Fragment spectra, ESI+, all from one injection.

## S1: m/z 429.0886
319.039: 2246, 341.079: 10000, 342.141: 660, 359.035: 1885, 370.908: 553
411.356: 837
Likely siloxane background ion. This scan alone may not settle the call. Confidence 0.93. RT 29.0 min.

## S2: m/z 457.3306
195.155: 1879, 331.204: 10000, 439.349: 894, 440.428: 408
Tentative composition C29H45O4+. This scan alone may not settle the call. Much of the strong signal is not assigned to this ion. RT 29.5 min.

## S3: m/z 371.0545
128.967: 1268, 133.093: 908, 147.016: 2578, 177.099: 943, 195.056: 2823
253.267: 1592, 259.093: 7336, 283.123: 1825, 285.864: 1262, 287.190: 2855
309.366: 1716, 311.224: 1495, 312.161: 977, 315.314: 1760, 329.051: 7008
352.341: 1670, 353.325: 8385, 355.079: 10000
Likely metal adduct ion. This scan alone may not settle the call. Confidence 0.74. RT 29.1 min.

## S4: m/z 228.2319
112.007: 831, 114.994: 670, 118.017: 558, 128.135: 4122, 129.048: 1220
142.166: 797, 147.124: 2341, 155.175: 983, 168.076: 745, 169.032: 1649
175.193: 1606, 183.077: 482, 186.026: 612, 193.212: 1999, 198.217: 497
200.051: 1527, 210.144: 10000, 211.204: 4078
Tentative composition C14H30NO+. RT 29.4 min.

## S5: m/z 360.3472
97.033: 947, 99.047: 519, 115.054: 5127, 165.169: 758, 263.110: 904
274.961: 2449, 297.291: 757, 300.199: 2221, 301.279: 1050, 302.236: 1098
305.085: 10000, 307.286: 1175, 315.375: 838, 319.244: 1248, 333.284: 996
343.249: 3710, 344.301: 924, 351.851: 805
Tentative composition C21H46NO3+. RT 29.1 min.

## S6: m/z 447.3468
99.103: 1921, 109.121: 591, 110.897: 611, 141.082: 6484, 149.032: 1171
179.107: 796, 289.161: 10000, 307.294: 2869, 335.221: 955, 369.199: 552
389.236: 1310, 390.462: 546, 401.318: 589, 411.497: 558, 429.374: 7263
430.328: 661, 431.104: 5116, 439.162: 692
Tentative composition C28H47O4+. RT 29.0 min.

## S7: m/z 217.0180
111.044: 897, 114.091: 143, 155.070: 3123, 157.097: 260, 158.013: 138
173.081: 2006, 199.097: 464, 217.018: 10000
By mass alone: 111.044 C6H7O2+. RT 29.4 min.

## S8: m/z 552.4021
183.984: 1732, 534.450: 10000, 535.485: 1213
Ion formula C28H59NO7P+; adduct and structure open. This scan alone may not settle the call. Much of the strong signal is not assigned to this ion. RT 29.2 min.

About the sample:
Species: Homo sapiens
Instrument: LTQ Orbitrap Velos
Study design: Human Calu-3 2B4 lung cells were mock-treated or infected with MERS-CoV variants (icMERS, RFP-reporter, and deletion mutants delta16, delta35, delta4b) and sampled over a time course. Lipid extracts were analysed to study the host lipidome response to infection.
Method: lipidomics, positive mode
Material: Calu-3 2B4 cells
Treatment: MERS-CoV expressing RFP infection
Time: 0 hours
Project: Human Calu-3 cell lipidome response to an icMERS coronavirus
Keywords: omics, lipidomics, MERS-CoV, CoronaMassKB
